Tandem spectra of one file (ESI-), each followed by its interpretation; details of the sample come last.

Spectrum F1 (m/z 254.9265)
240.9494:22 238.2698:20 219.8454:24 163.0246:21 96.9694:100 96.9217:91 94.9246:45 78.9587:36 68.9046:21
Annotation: Likely inorganic or metal-containing ion. The spectrum may be mixed. Eluted at 40 s. Energy setting: 35.

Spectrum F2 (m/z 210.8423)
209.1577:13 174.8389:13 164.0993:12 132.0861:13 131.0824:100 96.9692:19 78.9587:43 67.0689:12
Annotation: Likely inorganic or metal-containing ion. This scan alone may not settle the call. The spectrum may be mixed. Eluted at 43 s. Energy setting: 35.

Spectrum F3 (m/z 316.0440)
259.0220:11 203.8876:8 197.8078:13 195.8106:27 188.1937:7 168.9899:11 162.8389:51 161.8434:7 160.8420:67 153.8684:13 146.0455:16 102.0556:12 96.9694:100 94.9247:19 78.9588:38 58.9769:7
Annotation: Likely formula C8H16NO10P ([M-H]-, ion C8H15NO10P-). Much of the strong signal is not assigned to this ion. The spectrum may be mixed. Eluted at 47 s. Energy setting: 35.

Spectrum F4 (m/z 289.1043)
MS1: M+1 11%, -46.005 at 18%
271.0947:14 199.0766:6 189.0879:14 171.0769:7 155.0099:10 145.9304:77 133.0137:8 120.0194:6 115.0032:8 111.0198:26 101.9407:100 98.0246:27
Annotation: Composition C11H17N2O7-; not identified further. This scan alone may not settle the call. Much of the strong signal is not assigned to this ion. Eluted at 65 s. Energy setting: 35.

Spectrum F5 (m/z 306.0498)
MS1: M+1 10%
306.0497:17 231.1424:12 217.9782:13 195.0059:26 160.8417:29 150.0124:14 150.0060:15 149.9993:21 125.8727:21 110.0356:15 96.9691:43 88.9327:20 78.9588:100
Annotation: Tentatively 2'-deoxycytidine 5'-monophosphate, Nc1ccn(C2CC(O)C(COP(=O)(O)O)O2)c(=O)n1 or a related isomer (C9H14N3O7P, [M-H]-). Eluted at 72 s. Energy setting: 35.
Structure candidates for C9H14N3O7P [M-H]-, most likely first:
- 33% 2'-deoxycytidine 5'-monophosphate, Nc1ccn(C2CC(O)C(COP(=O)(O)O)O2)c(=O)n1
- 8% 2'-Deoxycytidine-3'-monophosphate, Nc1ccn(C2CC(OP(=O)(O)O)C(CO)O2)c(=O)n1
- 4% Nc1ccn(C2OC(COP(=O)(O)O)CC2O)c(=O)n1
- 55% other
Peaks:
- 78.9588 = O3P-
- 96.9691 = H2O4P-
- 110.0356 = C4H4N3O-
- 195.0059 = C5H8O6P-
- 306.0497 = C9H13N3O7P- (precursor)

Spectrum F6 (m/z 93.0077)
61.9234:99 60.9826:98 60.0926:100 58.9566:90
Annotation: Likely inorganic or metal-containing ion. Eluted at 139 s. Energy setting: 35.

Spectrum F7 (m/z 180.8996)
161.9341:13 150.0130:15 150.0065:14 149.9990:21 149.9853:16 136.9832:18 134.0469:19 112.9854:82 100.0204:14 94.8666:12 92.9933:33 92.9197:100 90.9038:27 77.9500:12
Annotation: Likely inorganic or metal-containing ion. The spectrum may be mixed. Eluted at 212 s. Energy setting: 35.

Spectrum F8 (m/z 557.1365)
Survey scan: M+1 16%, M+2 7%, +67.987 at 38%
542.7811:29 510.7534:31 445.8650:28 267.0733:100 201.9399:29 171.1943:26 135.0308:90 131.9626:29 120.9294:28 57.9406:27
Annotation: Composition C20H22N8NaO10-; not identified further. Another ion of the same compound would help confirm this. Much of the strong signal is not assigned to this ion. Eluted at 238 s. Energy setting: 35.

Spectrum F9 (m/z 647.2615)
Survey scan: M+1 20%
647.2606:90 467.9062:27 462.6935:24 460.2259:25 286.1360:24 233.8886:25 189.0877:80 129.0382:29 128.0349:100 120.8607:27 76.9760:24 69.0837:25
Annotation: Likely formula C26H41N5O14 ([M-H]-, ion C26H40N5O14-). What was isolated is the M+1 isotope of that ion. Eluted at 286 s. Energy setting: 35.

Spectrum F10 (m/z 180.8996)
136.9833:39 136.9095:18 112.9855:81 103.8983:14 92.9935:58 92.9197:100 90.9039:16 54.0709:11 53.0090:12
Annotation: Likely inorganic or metal-containing ion. The spectrum may be mixed. Eluted at 297 s. Energy setting: 35.

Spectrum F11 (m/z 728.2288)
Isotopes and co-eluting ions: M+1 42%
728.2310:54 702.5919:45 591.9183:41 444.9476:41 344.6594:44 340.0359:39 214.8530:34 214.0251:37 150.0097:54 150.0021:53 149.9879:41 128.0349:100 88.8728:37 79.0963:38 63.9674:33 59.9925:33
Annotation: Composition C30H34N9O13-; not identified further. This scan alone may not settle the call. Much of the strong signal is not assigned to this ion. Eluted at 320 s. Energy setting: 35.

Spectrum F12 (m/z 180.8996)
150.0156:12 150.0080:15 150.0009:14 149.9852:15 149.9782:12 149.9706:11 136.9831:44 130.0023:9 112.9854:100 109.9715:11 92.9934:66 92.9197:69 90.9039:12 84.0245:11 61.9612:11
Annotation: Likely inorganic or metal-containing ion. The spectrum may be mixed. Eluted at 350 s. Energy setting: 35.

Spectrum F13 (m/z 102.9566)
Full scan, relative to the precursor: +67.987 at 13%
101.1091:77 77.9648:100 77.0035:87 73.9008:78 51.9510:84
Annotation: Likely inorganic or metal-containing ion. Eluted at 591 s. Energy setting: 35.

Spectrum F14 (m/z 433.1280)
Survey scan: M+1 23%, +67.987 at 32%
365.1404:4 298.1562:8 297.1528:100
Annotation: Formula candidates: C19H22N4O6P- (score 0.19, explains 57%). Eluted at 628 s. Energy setting: 35.

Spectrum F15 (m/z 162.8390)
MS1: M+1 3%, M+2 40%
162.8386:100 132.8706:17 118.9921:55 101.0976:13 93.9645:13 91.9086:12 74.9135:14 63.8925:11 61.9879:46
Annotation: Likely inorganic or metal-containing ion. Eluted at 717 s. Energy setting: 35.

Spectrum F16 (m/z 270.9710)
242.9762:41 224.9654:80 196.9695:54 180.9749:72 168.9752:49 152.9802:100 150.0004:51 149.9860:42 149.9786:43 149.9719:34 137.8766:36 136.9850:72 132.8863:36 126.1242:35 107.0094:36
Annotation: Likely inorganic or metal-containing ion. Eluted at 758 s. Energy setting: 35.

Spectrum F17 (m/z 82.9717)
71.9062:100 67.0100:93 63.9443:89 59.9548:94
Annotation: Likely inorganic or metal-containing ion. Eluted at 765 s. Energy setting: 35.

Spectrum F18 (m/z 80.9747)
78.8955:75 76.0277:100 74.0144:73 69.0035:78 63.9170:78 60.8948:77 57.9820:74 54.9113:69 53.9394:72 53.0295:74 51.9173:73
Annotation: Likely inorganic or metal-containing ion. Eluted at 807 s. Energy setting: 35.

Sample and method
Species: Vibrio cholerae
Acquired on: Thermo Fusion Orbitrap
Run details: method: rp neg; material: bacterial cells; strain: N16961 background; genotype: wild type; sample source: Bacterial origin
Dataset: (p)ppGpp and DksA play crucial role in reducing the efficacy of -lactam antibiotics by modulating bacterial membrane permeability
